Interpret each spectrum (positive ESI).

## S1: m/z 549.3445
>10% | 300.1830 [C18H24N2O2+•]; 299.1753 [C18H23N2O2+]; 301.1887; 549.3438 [precursor]; 426.2747 [C25H36N3O3+]
<10% | 425.2661; 424.2598 [C25H34N3O3+]; 227.1543 [C15H19N2+]; 180.1021; 126.0917; 136.1124; 241.1700; 285.1594; 166.0864; 83.0856; 300.1588; 124.0763; 378.0374
Call: Ion C32H45N4O4+, likely [M+H]+ of C32H44N4O4; structure open. Class: Tetrapyrroles and derivatives. This scan alone may not settle the call. tR 3.7 min.

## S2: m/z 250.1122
>10% | 182.0498 [C6H8N5S+]; 250.1121 [precursor]; 194.0500 [C7H8N5S+]; 69.0702 [C5H9+]
<10% | 183.0538; 125.0598; 120.0810 [C8H10N+]; 184.0456; 134.0462; 59.0495; 165.0232; 91.8886; 166.0858; 233.1529; 195.0531; 81.0700; 123.0806; 135.0808
Call: Tentatively N-(3-methylbut-2-enyl)-2-methylsulfanyl-7H-purin-6-amine, CSc1nc(NCC=C(C)C)c2[nH]cnc2n1 (C11H15N5S, [M+H]+). tR 3.8 min.
Chance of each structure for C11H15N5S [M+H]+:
61% N-(3-methylbut-2-enyl)-2-methylsulfanyl-7H-purin-6-amine, CSc1nc(NCC=C(C)C)c2[nH]cnc2n1
39% none of these

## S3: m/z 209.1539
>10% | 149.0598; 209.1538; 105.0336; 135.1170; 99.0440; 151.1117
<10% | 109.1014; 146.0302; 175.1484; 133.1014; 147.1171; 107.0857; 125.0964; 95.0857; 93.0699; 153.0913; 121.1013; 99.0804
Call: Ion C13H21O2+, likely [M+H]+ of C13H20O2; structure open. tR 3.8 min.

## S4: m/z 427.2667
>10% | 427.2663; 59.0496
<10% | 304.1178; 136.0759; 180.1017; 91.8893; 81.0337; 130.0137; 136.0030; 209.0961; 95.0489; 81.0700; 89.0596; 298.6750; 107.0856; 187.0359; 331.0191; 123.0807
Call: Composition C21H40NaO7+; not identified further. Another ion of the same compound would help confirm this. tR 3.8 min.

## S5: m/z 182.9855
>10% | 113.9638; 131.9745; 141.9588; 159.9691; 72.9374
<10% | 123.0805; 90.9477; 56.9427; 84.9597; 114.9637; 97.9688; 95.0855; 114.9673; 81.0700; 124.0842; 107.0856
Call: Likely inorganic or metal-containing ion. tR 3.8 min.

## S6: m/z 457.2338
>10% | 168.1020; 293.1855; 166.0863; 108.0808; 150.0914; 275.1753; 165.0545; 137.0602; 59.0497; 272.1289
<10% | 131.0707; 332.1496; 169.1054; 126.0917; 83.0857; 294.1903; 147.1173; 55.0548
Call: Fragments with one fitting formula: 150.0914 C9H12NO+, 137.0602 C8H9O2+, 131.0707 C6H11O3+, 108.0808 C7H10N+, 59.0497 C3H7O+. Ranked ion formulas (unconfirmed): C25H33N2O6+ (score 0.44, explains 88%). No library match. tR 3.8 min.

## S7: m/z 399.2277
>10% | 168.1020 [C9H14NO2+]; 107.0492 [C7H7O+]; 293.1860 [C16H25N2O3+]; 108.0808 [C7H10N+]; 275.1753 [C16H23N2O2+]; 150.0915 [C9H12NO+]; 274.1438 [C16H20NO3+]
<10% | 169.1053; 294.1898; 89.0598; 126.0914; 180.1022; 276.1788; 108.0525; 105.0337; 149.0598; 111.0441; 101.0599
Call: Ion C23H31N2O4+, likely [M+H]+ of C23H30N2O4; structure open. tR 3.8 min.

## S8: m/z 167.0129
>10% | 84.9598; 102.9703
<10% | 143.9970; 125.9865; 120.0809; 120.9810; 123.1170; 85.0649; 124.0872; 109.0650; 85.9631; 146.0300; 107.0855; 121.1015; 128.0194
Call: Likely inorganic or metal-containing ion. tR 3.8 min.

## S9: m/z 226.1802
>10% | 226.1802 [precursor]; 90.9766; 180.1749 [C12H22N+]; 209.1538 [C13H21O2+]; 81.0700 [C6H9+]; 83.0856 [C6H11+]; 95.0856 [C7H11+]; 163.1481 [C12H19+]; 121.1013 [C9H13+]; 107.0856 [C8H11+]; 97.1012 [C7H13+]; 69.0702 [C5H9+]; 123.0806 [C8H11O+]; 67.0546 [C5H7+]; 149.1327 [C11H17+]; 57.0704 [C4H9+]; 109.1013 [C8H13+]; 93.0699 [C7H9+]
Call: Tentative composition C13H24NO2+. tR 3.8 min.

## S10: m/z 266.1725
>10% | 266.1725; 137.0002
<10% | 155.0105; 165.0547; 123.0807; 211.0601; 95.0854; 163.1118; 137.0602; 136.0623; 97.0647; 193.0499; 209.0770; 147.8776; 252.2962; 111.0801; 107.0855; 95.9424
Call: Tentative composition C13H25NNaO3+. Another ion of the same compound would help confirm this. tR 3.8 min.

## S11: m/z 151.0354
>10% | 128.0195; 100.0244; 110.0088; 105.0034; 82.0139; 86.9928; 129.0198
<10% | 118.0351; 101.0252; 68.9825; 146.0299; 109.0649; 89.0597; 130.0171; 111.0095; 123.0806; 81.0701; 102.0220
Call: Probably not a sample metabolite as such: magnesium adduct ion, MgC5H7N2O2+. tR 3.8 min.

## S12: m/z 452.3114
>10% | 149.0598 [C9H9O2+]; 452.3116 [precursor]; 105.0335 [C7H5O+]; 406.3066 [C23H40N3O3+]; 89.0597; 133.0863
<10% | 87.0442 [C4H7O2+]; 81.0699 [C6H9+]; 150.0631; 107.0857 [C8H11+]; 110.0714 [C5H8N3+]; 407.3076; 123.0805 [C8H11O+]; 190.0897; 185.8035; 287.0591; 410.9240; 153.0493
Call: Ion C24H42N3O5+, likely [M+H]+ of C24H41N3O5; structure open. This scan alone may not settle the call. tR 3.8 min.
Chance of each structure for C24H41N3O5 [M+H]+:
13% O=C(O)CCCCCCCCCCCCCCCCC(=O)NC(Cc1cnc[nH]1)C(=O)O (in silico)
87% none of these

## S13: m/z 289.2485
>10% | 226.1802 [C13H24NO2+]; 90.9767; 227.1836; 220.9345; 180.1747 [C12H22N+]
<10% | 166.0863; 95.0856 [C7H11+]; 208.1701 [C13H22NO+]; 97.0649 [C6H9O+]; 169.0863; 244.1908 [C13H26NO3+]; 123.0804 [C8H11O+]; 109.0652 [C7H9O+]; 99.0440 [C5H7O2+]; 121.1013 [C9H13+]; 163.1483 [C12H19+]; 173.1328; 259.1442
Call: Tentative composition C15H33N2O3+. tR 3.8 min.

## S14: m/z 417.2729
>10% | 417.2728 [precursor]; 107.0493 [C7H7O+]; 99.0443 [C5H7O2+]
<10% | 97.0650 [C6H9O+]; 206.0818 [C11H12NO3+]; 157.0864 [C8H13O3+]; 111.0446 [C6H7O2+]; 292.1181; 85.1012 [C6H13+]; 107.0859 [C8H11+]; 123.0811 [C8H11O+]; 59.0498 [C3H7O+]; 287.9391; 95.0493 [C6H7O+]; 71.0496 [C4H7O+]; 312.1231; 249.2757; 147.0657 [C6H11O4+]
Call: Tentative composition C22H38N2NaO4+. Another ion of the same compound would help confirm this. tR 3.9 min.

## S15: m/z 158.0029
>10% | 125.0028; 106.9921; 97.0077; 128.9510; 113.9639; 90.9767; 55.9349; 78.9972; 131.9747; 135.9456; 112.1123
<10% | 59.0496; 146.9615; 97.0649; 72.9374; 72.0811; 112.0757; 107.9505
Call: No formula scored well. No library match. tR 3.9 min.

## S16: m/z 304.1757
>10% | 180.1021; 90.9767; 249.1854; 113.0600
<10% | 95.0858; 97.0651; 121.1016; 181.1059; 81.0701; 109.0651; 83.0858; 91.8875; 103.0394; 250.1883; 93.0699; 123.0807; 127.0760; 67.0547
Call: Tentative composition C14H26NO6+. May be an in-source fragment. Much of the strong signal is not assigned to this ion. tR 3.9 min.

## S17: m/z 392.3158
>10% | 374.3053 [C24H40NO2+]; 149.0235 [C8H5O3+]; 357.2787 [C24H37O2+]; 375.3088; 109.1013 [C8H13+]; 392.3158 [precursor]; 135.1171 [C10H15+]; 81.0700 [C6H9+]; 95.0855 [C7H11+]; 147.1171 [C11H15+]; 358.2822; 107.0855 [C8H11+]; 215.1795 [C16H23+]; 161.1325 [C12H17+]; 121.1013 [C9H13+]; 149.1326 [C11H17+]; 150.0269; 247.1692 [C16H23O2+]
Call: Tentatively CC(CCC(=O)O)C1CCC2C3C(O)CC4CC(N)CCC4(C)C3CCC12C or a related isomer (C24H41NO3, [M+H]+). Class: Steroids and steroid derivatives. tR 3.9 min.
Chance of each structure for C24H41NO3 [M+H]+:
12% CC(CCC(=O)O)C1CCC2C3C(O)CC4CC(N)CCC4(C)C3CCC12C
8% CC(CCC(=O)O)C1CCC2C3CCC4CC(N)CCC4(C)C3CC(O)C12C
80% none of these

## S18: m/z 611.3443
>10% | 168.1020 [C9H14NO2+]; 293.1859 [C16H25N2O3+]; 150.0914 [C9H12NO+]; 180.1021 [C10H14NO2+]; 108.0809 [C7H10N+]; 275.1754 [C16H23N2O2+]; 169.1053
<10% | 294.1898; 126.0916 [C7H12NO+]; 233.1649 [C14H21N2O+]; 276.1786; 181.1052; 151.0946; 83.0858; 166.0864; 301.3055; 461.9121; 188.8193
Call: Tentative composition C33H47N4O7+. Class: Tetrapyrroles and derivatives. tR 3.9 min.

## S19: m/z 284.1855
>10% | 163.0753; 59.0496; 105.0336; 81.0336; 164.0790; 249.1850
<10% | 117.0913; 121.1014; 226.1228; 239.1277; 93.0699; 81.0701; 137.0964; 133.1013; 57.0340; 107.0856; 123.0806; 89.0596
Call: Tentative composition C15H26NO4+. Much of the strong signal is not assigned to this ion. tR 3.9 min.

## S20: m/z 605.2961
>10% | 301.1545 [C17H21N2O3+]; 302.1581; 166.0861 [C9H12NO2+]
<10% | 180.1019 [C10H14NO2+]; 91.8883; 348.7639; 273.1595; 291.1707; 558.8509; 318.8556; 494.6787; 107.0857; 142.1712; 511.3805; 383.2255; 453.9513; 216.2211; 177.2292
Call: Ion C33H41N4O7+, likely [M+H]+ of C33H40N4O7; structure open. Class: Tetrapyrroles and derivatives. tR 3.9 min.

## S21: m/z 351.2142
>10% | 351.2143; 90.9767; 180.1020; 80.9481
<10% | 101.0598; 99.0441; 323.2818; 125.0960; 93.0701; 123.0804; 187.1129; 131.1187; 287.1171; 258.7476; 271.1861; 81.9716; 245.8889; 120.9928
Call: Composition C18H32NaO5+; not identified further. Another ion of the same compound would help confirm this. tR 4.0 min.

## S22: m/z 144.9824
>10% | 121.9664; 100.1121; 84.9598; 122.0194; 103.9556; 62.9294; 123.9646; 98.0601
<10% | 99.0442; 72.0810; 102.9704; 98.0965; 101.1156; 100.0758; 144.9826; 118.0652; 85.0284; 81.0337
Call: Likely inorganic or metal-containing ion. This scan alone may not settle the call. tR 4.0 min.

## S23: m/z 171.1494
>10% | 100.1121 [C6H14N+]; 171.1493 [precursor]; 89.0710 [C3H9N2O+]; 150.0144; 88.9526; 122.0195; 111.0806 [C7H11O+]; 148.9772; 72.0447 [C3H6NO+]; 142.1468; 130.9670
<10% | 83.0856 [C6H11+]; 132.0041; 128.1438 [C8H18N+]; 101.1156; 125.0968 [C8H13O+]; 55.0548 [C4H7+]; 130.0087
Call: Ion C9H19N2O+, likely [M+H]+ of C9H18N2O; structure open. tR 4.0 min.

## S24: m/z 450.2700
>10% | 245.1385 [C12H21O5+]; 227.1279 [C12H19O4+]; 189.1125 [C9H17O4+]; 125.0963 [C8H13O+]; 415.2331 [C21H35O8+]; 97.1013 [C7H13+]; 180.1020 [C10H14NO2+]; 246.1421; 171.1018 [C9H15O3+]; 83.0857 [C6H11+]
<10% | 397.2214 [C21H33O7+]; 95.0855 [C7H11+]; 228.1312; 107.0855 [C8H11+]; 93.0699 [C7H9+]; 143.1069 [C8H15O2+]; 368.8225; 333.9751
Call: Tentative composition C21H40NO9+. tR 4.0 min.

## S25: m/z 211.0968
>10% | 149.0599 [C9H9O2+]; 105.0336 [C7H5O+]; 150.0632
<10% | 109.0649 [C7H9O+]; 99.0441 [C5H7O2+]; 133.1015 [C10H13+]; 93.0699 [C7H9+]; 135.1171; 109.1013 [C8H13+]; 80.9480; 107.0857 [C8H11+]; 121.1015 [C9H13+]; 175.1483; 95.0856 [C7H11+]; 147.1172; 55.0548 [C4H7+]; 97.0649 [C6H9O+]; 151.1119
Call: Tentative composition C11H15O4+. tR 4.0 min.
Chance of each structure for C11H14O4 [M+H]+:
14% 2-(2-Hydroxyethoxy)ethyl benzoate, O=C(OCCOCCO)c1ccccc1
86% none of these

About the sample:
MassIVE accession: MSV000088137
